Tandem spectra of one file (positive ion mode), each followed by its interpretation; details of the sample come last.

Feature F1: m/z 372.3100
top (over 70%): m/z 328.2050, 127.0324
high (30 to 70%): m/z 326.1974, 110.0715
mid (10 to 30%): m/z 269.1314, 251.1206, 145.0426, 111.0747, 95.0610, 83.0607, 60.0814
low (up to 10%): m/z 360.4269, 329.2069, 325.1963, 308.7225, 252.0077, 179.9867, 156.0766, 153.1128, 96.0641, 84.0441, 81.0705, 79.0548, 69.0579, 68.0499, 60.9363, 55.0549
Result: Composition C21H42NO4+; not identified further. A better scan would help confirm this. Some main peaks are unassigned, so the spectrum may be mixed. RT = 155 s

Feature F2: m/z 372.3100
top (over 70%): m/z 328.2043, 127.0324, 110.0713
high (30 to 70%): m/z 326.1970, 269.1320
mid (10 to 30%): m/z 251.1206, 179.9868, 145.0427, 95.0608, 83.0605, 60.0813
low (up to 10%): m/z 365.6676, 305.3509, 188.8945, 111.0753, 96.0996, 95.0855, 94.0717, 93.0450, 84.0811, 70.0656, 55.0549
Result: Composition C21H42NO4+; not identified further. A better scan would help confirm this. Some main peaks are unassigned, so the spectrum may be mixed. RT = 157 s

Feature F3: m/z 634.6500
top (over 70%): m/z 70.0657 [C4H8N+]
mid (10 to 30%): m/z 110.0713
low (up to 10%): m/z 567.9617, 469.2795, 468.7531, 337.2454, 136.0751, 84.0811 [C5H10N+], 84.0444 [C4H6NO+]
Result: Best ion formula, uncertain: C42H84NO2+. RT = 157 s

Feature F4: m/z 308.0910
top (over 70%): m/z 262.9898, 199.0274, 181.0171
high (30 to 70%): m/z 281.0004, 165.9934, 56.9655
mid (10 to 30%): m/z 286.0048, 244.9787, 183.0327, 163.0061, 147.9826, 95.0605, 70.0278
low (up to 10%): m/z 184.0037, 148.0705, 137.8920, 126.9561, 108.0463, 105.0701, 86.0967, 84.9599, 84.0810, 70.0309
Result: Likely metal adduct ion. RT = 158 s

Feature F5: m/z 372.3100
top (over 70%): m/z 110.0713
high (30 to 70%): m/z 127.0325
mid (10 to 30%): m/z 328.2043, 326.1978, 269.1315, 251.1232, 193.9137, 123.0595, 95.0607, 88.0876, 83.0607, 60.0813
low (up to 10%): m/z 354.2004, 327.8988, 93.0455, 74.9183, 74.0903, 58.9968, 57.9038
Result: Composition C21H42NO4+; not identified further. A better scan would help confirm this. RT = 158 s

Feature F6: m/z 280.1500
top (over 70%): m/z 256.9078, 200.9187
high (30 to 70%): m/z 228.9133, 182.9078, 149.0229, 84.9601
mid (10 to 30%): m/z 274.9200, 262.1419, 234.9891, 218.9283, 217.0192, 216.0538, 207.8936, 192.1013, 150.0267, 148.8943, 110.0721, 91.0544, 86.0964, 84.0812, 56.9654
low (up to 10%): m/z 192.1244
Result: Likely inorganic or metal-containing ion. RT = 158 s

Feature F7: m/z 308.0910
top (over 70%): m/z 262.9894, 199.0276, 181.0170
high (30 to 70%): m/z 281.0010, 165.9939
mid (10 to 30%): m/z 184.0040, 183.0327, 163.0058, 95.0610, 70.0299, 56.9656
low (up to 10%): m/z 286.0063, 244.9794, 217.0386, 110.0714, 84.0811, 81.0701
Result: Likely metal adduct ion. RT = 159 s

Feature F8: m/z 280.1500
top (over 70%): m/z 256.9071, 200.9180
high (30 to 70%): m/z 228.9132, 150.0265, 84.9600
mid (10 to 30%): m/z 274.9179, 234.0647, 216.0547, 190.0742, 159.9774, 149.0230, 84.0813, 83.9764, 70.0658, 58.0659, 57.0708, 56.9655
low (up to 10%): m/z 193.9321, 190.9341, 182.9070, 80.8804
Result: Likely inorganic or metal-containing ion. A better scan would help confirm this. RT = 160 s

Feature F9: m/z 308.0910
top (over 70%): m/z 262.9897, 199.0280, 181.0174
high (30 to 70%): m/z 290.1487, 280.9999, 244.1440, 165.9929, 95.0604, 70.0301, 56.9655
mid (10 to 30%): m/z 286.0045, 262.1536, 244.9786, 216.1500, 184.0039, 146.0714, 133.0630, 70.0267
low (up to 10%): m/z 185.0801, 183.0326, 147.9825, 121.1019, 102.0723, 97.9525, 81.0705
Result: Likely metal adduct ion. RT = 160 s

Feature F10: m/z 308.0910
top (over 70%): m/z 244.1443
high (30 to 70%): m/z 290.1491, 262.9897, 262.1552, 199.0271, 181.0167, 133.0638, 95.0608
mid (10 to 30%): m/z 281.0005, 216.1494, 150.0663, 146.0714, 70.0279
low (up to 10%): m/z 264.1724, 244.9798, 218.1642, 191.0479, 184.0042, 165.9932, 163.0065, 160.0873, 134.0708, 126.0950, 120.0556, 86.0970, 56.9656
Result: By mass alone: 95.0608 C5H7N2+, 86.0970 C5H12N+, 70.0279 C3H4NO+. RT = 162 s

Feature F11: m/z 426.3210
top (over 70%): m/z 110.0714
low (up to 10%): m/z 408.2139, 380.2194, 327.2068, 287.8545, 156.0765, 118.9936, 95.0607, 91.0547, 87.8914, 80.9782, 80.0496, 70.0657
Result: Best ion formula, uncertain: C24H44NO5+. A better scan would help confirm this. RT = 162 s

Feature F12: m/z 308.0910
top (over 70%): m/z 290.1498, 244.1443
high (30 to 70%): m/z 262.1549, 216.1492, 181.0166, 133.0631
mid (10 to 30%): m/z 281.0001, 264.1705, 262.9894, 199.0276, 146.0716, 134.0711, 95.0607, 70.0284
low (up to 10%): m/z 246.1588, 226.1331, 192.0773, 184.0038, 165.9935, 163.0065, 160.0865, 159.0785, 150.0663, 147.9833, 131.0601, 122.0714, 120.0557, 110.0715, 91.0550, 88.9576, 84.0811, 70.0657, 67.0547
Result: By mass alone: 95.0607 C5H7N2+, 70.0284 C3H4NO+, 67.0547 C5H7+. RT = 163 s

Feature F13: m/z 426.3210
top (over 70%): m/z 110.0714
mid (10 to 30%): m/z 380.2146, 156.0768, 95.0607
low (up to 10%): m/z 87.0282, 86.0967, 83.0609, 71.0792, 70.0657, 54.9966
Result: Tentatively cholic acid, CC(CCC(=O)O)C1CCC2C3C(O)CC4CC(O)CCC4(C)C3CC(O)C12C (C24H40O5, [M+NH4]+). A better scan would help confirm this. RT = 163 s.
Candidates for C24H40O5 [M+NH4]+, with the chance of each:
cholic acid, CC(CCC(=O)O)C1CCC2C3C(O)CC4CC(O)CCC4(C)C3CC(O)C12C 0.60
none of these 0.40

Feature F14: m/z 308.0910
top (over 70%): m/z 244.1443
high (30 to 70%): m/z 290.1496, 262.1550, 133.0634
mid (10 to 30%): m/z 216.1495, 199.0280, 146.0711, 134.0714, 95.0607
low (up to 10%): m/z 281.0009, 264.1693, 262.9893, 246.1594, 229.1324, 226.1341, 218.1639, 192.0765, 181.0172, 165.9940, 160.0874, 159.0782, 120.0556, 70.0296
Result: By mass alone: 95.0607 C5H7N2+, 70.0296 C3H4NO+. RT = 164 s

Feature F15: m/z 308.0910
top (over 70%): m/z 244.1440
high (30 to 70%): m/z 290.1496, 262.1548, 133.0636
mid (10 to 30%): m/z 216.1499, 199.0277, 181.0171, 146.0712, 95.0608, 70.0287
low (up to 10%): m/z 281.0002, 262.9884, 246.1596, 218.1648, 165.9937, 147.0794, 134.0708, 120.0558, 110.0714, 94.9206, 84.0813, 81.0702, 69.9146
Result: By mass alone: 95.0608 C5H7N2+, 84.0813 C5H10N+, 70.0287 C3H4NO+. RT = 167 s

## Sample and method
Sample origin: Papio
Acquired on: Q Exactive
Preparation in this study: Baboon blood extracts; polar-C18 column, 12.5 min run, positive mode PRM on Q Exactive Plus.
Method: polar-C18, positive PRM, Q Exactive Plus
Material: blood
Study: Massive UTEP BB Pos PRM 04192019
MassIVE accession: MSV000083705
